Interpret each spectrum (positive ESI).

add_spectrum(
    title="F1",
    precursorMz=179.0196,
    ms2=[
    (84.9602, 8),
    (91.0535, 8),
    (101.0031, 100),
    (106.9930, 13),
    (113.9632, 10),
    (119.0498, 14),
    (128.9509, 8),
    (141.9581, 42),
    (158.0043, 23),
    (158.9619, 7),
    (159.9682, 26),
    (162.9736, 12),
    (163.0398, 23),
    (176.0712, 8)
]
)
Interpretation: Ion formula C4H12NaO2S2+; adduct and structure open. Another ion of the same compound would help confirm this. RT = 3.0 min

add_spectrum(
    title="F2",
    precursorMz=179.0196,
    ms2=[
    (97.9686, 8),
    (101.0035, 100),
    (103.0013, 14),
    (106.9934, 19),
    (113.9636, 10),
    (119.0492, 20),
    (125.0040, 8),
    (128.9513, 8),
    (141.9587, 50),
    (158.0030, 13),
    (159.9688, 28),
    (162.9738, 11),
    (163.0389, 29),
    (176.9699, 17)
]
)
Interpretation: Ion formula probably C4H12NaO2S2+. Another ion of the same compound would help confirm this. RT = 2.8 min

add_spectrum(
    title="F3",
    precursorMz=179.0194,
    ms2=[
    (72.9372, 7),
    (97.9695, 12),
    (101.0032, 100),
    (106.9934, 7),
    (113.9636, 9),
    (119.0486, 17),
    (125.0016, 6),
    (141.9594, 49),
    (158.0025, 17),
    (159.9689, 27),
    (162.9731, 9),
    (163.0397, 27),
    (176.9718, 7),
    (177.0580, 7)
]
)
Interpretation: Ion formula probably C4H12NaO2S2+. Another ion of the same compound would help confirm this. RT = 3.0 min

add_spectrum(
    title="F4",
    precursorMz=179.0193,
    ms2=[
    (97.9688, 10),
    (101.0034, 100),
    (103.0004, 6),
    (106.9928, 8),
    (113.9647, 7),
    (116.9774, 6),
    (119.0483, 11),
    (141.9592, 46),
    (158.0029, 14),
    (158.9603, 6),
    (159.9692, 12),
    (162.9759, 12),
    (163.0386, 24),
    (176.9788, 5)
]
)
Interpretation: Ion formula probably C4H12NaO2S2+. Another ion of the same compound would help confirm this. RT = 3.0 min

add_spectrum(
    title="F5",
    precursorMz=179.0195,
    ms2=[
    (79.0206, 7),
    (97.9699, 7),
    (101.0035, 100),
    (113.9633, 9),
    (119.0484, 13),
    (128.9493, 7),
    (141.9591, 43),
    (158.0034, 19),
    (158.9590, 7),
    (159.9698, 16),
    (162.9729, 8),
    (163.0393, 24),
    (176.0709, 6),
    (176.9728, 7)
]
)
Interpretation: Ion formula probably C4H12NaO2S2+. Another ion of the same compound would help confirm this. RT = 2.9 min

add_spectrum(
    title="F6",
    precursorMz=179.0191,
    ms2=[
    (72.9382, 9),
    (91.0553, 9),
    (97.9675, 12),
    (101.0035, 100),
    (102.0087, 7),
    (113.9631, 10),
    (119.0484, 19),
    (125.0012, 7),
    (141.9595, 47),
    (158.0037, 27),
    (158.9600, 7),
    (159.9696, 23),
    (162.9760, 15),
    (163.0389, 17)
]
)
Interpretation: Ion formula probably C4H12NaO2S2+. Another ion of the same compound would help confirm this. RT = 2.9 min

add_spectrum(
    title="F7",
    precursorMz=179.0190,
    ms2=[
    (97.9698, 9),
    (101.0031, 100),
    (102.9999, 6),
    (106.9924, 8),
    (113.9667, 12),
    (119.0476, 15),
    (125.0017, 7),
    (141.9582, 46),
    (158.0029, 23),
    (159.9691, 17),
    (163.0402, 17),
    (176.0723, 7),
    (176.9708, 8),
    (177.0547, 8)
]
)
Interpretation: Ion formula C4H12NaO2S2+; adduct and structure open. Another ion of the same compound would help confirm this. RT = 3.0 min

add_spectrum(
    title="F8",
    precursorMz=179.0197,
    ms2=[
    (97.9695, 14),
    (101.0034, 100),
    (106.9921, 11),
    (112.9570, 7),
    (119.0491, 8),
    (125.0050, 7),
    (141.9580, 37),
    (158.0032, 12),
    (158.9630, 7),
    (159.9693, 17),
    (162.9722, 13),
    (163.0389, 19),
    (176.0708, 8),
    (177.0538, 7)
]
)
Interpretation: Ion formula probably C4H12NaO2S2+. Another ion of the same compound would help confirm this. RT = 2.9 min

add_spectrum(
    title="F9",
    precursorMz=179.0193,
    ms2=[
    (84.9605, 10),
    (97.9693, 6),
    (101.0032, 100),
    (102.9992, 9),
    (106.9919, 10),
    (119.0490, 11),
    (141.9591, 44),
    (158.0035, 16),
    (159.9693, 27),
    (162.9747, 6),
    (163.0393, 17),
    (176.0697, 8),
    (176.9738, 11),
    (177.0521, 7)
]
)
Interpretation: Ion formula probably C4H12NaO2S2+. Another ion of the same compound would help confirm this. RT = 2.9 min

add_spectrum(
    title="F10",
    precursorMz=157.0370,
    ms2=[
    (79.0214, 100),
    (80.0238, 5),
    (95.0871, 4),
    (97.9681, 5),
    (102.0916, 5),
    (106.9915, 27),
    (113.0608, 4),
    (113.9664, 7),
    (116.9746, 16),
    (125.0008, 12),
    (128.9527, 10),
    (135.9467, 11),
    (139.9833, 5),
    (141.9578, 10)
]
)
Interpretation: Ion formula probably C4H13O2S2+. This scan alone may not settle the call. RT = 2.8 min.
Peaks: 79.0214 C2H7OS+ loss of C2H6OS

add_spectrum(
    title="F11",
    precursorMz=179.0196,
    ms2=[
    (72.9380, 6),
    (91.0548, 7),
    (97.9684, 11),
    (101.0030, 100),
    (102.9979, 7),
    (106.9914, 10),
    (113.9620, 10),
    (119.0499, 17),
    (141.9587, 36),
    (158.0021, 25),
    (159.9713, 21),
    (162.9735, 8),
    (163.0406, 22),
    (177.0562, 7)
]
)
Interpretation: Ion formula probably C4H12NaO2S2+. Another ion of the same compound would help confirm this. RT = 2.9 min

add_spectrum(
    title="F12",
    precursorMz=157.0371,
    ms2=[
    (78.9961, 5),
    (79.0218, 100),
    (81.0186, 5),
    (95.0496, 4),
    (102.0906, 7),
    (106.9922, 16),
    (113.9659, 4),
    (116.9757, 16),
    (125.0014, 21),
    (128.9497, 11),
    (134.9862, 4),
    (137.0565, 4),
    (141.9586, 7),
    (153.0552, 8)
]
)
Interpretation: Ion formula probably C4H13O2S2+. This spectrum alone may not be enough to confirm it. RT = 2.8 min.
Peaks: 79.0218 C2H7OS+ loss of C2H6OS

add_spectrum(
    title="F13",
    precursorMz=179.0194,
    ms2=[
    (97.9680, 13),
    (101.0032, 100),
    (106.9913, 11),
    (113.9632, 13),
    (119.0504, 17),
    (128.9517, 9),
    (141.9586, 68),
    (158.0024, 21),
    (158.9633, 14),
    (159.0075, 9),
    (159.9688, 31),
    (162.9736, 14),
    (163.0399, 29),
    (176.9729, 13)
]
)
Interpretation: Ion formula probably C4H12NaO2S2+. Another ion of the same compound would help confirm this. RT = 2.9 min

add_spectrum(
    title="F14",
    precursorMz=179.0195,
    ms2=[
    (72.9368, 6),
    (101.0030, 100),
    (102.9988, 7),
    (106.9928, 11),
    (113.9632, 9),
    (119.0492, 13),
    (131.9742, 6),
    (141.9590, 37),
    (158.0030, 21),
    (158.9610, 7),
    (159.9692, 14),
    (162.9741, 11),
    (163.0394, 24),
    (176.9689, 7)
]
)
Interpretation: Ion formula probably C4H12NaO2S2+. Another ion of the same compound would help confirm this. RT = 2.9 min

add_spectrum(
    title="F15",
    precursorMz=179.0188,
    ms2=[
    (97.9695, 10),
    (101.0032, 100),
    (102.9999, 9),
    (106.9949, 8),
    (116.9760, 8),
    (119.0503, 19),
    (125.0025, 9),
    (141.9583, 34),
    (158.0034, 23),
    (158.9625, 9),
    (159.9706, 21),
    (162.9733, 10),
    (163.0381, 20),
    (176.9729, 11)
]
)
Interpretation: Ion formula probably C4H12NaO2S2+. Another ion of the same compound would help confirm this. RT = 2.8 min

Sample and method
Acquired on: Maxis II HD Bruker q-TOF
Method: filtering window 10 Da
Run type: blank
Title: Filtering window from 0.5 to 10 Da - NIH natural products plate 15
